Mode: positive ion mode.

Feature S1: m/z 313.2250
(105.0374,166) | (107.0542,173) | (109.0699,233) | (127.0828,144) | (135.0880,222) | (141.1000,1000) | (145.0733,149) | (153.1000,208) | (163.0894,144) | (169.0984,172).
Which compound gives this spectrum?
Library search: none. Formula: undetermined. Eluted at 245 s.

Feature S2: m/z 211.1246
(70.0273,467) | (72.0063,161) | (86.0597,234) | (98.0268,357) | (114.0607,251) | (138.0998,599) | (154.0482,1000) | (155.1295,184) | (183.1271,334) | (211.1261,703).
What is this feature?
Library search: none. Formula: undetermined. Eluted at 307 s.

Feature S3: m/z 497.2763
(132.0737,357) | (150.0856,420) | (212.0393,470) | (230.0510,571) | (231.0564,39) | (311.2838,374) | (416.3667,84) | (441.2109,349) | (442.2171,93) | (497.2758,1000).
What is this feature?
Best ion formula, uncertain: C26H34N8NaO+. This scan alone may not settle the call. Some main peaks are unassigned, so the spectrum may be mixed. Eluted at 342 s.

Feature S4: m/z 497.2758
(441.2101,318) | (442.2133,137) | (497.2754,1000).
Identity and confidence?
Best ion formula, uncertain: C27H37N4O5+. This scan alone may not settle the call. Eluted at 349 s.

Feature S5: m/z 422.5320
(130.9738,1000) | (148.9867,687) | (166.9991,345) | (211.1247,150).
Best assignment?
Likely inorganic or metal-containing ion. Confidence 0.80. Eluted at 329 s.

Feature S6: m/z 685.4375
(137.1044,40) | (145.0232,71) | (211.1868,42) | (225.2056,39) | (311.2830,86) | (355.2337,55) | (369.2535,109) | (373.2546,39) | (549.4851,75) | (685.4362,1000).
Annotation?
Ion formula C42H63NaO4P+; adduct and structure open. This ion alone may not settle the call. Eluted at 419 s.

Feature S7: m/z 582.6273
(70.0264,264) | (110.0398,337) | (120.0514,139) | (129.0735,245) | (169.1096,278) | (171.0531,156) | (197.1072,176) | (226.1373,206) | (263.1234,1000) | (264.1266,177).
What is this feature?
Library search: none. Formula: undetermined. Eluted at 242 s.

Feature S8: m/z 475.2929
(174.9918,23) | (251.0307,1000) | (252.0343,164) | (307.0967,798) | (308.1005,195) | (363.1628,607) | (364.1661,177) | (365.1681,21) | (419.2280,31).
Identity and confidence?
Best ion formula, uncertain: C26H35N8O+. This ion alone may not settle the call. Some main peaks are unassigned, so the spectrum may be mixed. Eluted at 341 s.

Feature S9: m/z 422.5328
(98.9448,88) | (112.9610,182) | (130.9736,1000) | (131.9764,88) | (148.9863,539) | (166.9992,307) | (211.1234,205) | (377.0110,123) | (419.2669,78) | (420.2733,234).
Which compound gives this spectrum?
Likely inorganic or metal-containing ion. Confidence 0.80. Eluted at 288 s.

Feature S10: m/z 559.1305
(223.0458,52) | (225.0231,90) | (225.0484,58) | (227.0198,50) | (300.0503,70) C13H12ClN3NaO2+ | (301.0456,56) | (356.0600,75) | (357.0628,137) | (360.1778,41) | (559.1306,1000) precursor.
Which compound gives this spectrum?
Best ion formula, uncertain: C26H25ClN6NaO3S+. This scan alone may not settle the call. Confidence 0.69. Eluted at 374 s.
Structure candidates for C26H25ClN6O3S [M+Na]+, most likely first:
  0.08 N#CCCN(C1CCCC1)S(=O)(=O)c1ccc(Nc2ncc3c(n2)-c2ccc(Cl)cc2NC(=O)C3)cc1
  0.03 [C-]#[N+]CCN(C1CCCC1)S(=O)(=O)c1ccc(Nc2ncc3c(n2)-c2ccc(Cl)cc2NC(=O)C3)cc1
  0.89 none of these

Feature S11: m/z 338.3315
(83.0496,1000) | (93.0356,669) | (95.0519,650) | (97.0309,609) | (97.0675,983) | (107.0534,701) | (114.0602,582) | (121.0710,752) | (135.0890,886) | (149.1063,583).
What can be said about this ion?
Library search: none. Formula: undetermined. Small ions: 83.0496 C5H7O+. Eluted at 407 s.

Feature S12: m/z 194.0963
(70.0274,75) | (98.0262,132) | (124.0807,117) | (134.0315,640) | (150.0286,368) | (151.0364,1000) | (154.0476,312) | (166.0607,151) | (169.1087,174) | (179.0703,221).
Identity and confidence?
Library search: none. Formula: undetermined. Eluted at 267 s.

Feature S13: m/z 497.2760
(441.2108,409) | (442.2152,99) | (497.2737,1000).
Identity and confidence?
Best ion formula, uncertain: C27H37N4O5+. This scan alone may not settle the call. Eluted at 352 s.

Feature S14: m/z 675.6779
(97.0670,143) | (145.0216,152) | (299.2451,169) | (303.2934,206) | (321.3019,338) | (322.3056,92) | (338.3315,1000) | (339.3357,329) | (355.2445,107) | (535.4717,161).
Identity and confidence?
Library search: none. Formula: undetermined. Eluted at 408 s.

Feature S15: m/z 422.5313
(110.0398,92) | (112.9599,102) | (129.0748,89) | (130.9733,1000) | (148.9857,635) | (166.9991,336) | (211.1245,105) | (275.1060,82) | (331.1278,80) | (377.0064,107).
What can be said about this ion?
Likely inorganic or metal-containing ion. Confidence 0.80. Eluted at 242 s.

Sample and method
Organism listed for the study: Skin microbe isolates
Acquired on: impact HD
Study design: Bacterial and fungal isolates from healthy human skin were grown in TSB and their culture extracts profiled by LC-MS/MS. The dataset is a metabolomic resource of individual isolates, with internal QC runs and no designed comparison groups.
Medium: TSB
Setting: human skin isolate
Material: culture extract of skin isolate
Extract: SPE HLB, 100% MeOH elution
Data set: Human Skin Microbiome Isolates
